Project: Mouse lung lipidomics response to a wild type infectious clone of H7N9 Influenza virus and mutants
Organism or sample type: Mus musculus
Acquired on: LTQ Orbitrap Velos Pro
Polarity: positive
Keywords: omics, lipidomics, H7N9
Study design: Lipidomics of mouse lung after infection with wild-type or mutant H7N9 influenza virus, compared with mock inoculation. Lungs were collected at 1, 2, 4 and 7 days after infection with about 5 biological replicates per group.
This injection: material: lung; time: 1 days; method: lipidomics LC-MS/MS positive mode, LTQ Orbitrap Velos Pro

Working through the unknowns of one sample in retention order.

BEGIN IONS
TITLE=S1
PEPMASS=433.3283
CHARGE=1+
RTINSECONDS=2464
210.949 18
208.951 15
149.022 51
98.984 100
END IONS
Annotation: Tentative composition C27H45O4+. Some main peaks are unassigned, so the spectrum may be mixed.

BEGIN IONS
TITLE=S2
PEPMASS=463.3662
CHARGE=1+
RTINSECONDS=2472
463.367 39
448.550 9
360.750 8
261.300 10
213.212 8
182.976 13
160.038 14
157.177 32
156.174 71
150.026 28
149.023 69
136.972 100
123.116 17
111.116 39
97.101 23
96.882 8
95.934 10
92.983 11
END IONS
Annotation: Fragments with one fitting formula: 156.174 C10H22N+, 123.116 C9H15+, 111.116 C8H15+, 97.101 C7H13+.

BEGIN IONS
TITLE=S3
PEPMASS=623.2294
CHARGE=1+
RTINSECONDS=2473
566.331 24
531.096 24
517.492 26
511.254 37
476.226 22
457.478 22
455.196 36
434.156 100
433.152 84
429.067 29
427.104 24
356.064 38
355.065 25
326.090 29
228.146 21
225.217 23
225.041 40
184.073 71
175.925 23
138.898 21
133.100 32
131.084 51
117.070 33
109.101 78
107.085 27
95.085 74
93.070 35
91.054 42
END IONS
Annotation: Fragments with one fitting formula: 133.100 C10H13+, 117.070 C9H9+, 109.101 C8H13+, 107.085 C8H11+, 95.085 C7H11+, 93.070 C7H9+, 91.054 C7H7+. Often a marker: 91.054 (benzyl or tropylium); isomers are possible.

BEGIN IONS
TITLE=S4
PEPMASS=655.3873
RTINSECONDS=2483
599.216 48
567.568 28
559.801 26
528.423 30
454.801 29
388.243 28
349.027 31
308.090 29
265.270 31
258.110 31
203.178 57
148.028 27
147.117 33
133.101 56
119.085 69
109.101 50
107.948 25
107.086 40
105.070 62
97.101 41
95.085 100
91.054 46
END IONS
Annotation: Fragments with one fitting formula: 147.117 C11H15+, 133.101 C10H13+, 119.085 C9H11+, 109.101 C8H13+, 105.070 C8H9+, 97.101 C7H13+, 95.085 C7H11+, 91.054 C7H7+. Often a marker: 91.054 (benzyl or tropylium); isomers are possible.

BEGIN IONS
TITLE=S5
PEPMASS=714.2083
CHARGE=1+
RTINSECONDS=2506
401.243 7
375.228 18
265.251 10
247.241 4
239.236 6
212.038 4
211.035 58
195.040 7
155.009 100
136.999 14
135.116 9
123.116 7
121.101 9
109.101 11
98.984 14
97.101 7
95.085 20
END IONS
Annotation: Fragments with one fitting formula: 135.116 C10H15+, 123.116 C9H15+, 121.101 C9H13+, 109.101 C8H13+, 97.101 C7H13+, 95.085 C7H11+.

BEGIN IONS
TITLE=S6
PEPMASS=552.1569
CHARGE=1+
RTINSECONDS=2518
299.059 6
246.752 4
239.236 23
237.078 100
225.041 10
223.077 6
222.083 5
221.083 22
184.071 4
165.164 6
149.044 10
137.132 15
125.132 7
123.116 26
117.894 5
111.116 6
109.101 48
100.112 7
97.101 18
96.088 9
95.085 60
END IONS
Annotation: Fragments with one fitting formula: 165.164 C12H21+, 137.132 C10H17+, 125.132 C9H17+, 123.116 C9H15+, 111.116 C8H15+, 109.101 C8H13+, 100.112 C6H14N+, 97.101 C7H13+, 95.085 C7H11+.

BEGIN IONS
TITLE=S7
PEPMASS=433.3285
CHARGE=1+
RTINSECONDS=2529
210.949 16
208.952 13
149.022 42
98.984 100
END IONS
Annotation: Tentative composition C27H45O4+. Some main peaks are unassigned, so the spectrum may be mixed.

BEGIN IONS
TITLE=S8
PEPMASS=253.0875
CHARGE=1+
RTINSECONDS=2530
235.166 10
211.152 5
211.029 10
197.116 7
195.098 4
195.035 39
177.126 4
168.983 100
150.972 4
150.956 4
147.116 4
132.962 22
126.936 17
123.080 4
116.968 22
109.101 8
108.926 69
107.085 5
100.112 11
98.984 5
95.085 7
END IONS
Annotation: Fragments with one fitting formula: 109.101 C8H13+, 95.085 C7H11+.

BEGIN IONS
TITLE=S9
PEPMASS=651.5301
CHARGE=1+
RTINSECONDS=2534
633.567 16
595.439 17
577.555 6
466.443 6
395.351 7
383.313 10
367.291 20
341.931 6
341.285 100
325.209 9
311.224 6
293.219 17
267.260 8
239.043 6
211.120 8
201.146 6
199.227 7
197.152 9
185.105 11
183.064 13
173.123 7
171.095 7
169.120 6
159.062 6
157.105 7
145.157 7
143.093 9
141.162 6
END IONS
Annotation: Ion formula C43H71O4+; adduct and structure open. This scan alone may not settle the call.

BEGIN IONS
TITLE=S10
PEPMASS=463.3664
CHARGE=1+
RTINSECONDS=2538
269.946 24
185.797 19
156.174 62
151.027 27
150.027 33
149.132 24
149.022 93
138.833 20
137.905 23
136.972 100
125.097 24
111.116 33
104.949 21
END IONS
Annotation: Fragments with one fitting formula: 156.174 C10H22N+, 149.132 C11H17+, 111.116 C8H15+.

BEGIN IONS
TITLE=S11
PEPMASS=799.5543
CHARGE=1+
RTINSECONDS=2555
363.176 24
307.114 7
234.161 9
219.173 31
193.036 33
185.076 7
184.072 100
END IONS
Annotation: Tentative composition C43H80N2O9P+. This ion alone may not settle the call.
Peaks: 184.072: C5H15NO4P+ | 193.036: C5H10N2O4P+ | 219.173: C15H23O+ | 307.114: C9H24O9P+ | 363.176: C13H32O9P+

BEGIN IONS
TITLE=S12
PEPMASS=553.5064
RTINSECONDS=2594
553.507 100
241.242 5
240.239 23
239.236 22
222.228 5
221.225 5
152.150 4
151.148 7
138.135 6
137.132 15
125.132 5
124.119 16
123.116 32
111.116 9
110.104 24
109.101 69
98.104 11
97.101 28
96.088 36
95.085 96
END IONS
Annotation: Fragments with one fitting formula: 151.148 C11H19+, 137.132 C10H17+, 125.132 C9H17+, 123.116 C9H15+, 111.116 C8H15+, 109.101 C8H13+, 97.101 C7H13+, 95.085 C7H11+.

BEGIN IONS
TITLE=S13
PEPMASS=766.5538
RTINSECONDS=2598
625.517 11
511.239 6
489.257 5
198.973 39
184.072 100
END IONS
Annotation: Tentative composition C40H81NO10P+. This scan alone may not settle the call.
Peaks: 184.072: C5H15NO4P+

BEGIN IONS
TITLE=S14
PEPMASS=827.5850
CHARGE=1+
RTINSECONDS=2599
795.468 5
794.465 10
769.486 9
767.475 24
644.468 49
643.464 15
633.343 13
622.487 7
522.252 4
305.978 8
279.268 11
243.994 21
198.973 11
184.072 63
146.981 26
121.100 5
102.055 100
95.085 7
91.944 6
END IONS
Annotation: Fragments with one fitting formula: 102.055 C4H8NO2+, 95.085 C7H11+.

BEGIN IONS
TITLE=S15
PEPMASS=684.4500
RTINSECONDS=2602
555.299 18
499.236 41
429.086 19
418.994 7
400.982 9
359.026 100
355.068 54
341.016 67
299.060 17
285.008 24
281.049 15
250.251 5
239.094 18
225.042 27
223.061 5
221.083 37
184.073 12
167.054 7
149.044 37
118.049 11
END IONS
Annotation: Fragments with one fitting formula: 149.044 C5H9O5+, 118.049 C4H8NO3+.

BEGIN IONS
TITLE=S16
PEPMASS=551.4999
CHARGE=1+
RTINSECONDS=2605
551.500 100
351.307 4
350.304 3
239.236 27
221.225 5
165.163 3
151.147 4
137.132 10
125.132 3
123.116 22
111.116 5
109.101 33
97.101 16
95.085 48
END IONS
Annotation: Ion formula C35H67O4+; adduct and structure open. Likely class: Glycerolipids.
Peaks: 95.085: C7H11+ | 97.101: C7H13+ | 109.101: C8H13+ | 111.116: C8H15+ | 123.116: C9H15+ | 125.132: C9H17+ | 137.132: C10H17+ | 151.147: C11H19+ | 165.163: C12H21+ | 221.225: C16H29+ | 239.236: C16H31O+ | 551.500: C35H67O4+ precursor

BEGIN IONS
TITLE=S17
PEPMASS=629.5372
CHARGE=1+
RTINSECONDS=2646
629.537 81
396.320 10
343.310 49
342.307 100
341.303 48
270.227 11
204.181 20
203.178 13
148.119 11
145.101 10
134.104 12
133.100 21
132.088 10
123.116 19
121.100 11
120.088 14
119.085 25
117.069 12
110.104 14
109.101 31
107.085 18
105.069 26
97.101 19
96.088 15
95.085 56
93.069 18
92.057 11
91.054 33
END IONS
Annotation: Fragments with one fitting formula: 145.101 C11H13+, 133.100 C10H13+, 123.116 C9H15+, 121.100 C9H13+, 119.085 C9H11+, 117.069 C9H9+, 109.101 C8H13+, 107.085 C8H11+, 105.069 C8H9+, 97.101 C7H13+, 95.085 C7H11+, 93.069 C7H9+, 91.054 C7H7+. Often a marker: 91.054 (benzyl or tropylium); isomers are possible.

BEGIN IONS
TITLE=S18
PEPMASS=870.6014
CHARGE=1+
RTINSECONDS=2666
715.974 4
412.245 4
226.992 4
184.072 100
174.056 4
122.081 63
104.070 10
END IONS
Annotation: Fragments with one fitting formula: 122.081 C4H12NO3+, 104.070 C4H10NO2+.

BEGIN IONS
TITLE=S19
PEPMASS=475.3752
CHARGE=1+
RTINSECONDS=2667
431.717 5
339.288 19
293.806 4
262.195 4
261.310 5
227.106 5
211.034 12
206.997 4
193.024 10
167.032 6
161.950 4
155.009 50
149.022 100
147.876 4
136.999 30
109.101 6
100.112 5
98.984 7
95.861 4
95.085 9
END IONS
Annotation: Tentative composition C30H51O4+.
Structure candidates for C30H50O4 [M+H]+, most likely first: 2-docosoxycarbonylbenzoic acid, CCCCCCCCCCCCCCCCCCCCCCOC(=O)c1ccccc1C(=O)O: 14% | Diundecyl phthalate, CCCCCCCCCCCOC(=O)c1ccccc1C(=O)OCCCCCCCCCCC: 12% | bis(9-methyldecyl) benzene-1,2-dicarboxylate, CC(C)CCCCCCCCOC(=O)c1ccccc1C(=O)OCCCCCCCCC(C)C: 5% | bis(2-ethylnonyl) benzene-1,2-dicarboxylate, CCCCCCCC(CC)COC(=O)c1ccccc1C(=O)OCC(CC)CCCCCCC: 3% | 2-(20-methylhenicosoxycarbonyl)benzoic acid, CC(C)CCCCCCCCCCCCCCCCCCCOC(=O)c1ccccc1C(=O)O: 3% | not listed: 63%
Peaks: 95.085: C7H11+ | 109.101: C8H13+ | 149.022: C8H5O3+ | 167.032: C8H7O4+ | 227.106: C15H15O2+ | 339.288: C21H39O3+
